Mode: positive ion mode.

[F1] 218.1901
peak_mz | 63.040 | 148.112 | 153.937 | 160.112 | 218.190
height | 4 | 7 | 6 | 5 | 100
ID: Ion C15H24N+, likely [M+H]+ of C15H23N; structure open. (p = 0.78). RT 629 s.
Peak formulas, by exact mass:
- 148.112 C10H14N+
- 160.112 C11H14N+
- 218.190 C15H24N+ (precursor)

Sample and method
Source: Rattus
Mass spectrometer: Q Exactive
Preparation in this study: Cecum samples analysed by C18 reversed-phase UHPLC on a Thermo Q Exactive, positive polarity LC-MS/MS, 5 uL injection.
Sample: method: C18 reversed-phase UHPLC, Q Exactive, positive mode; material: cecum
Study: SEED - Rat Cecum
Tags: SEED, CMI, rat, cecum
MassIVE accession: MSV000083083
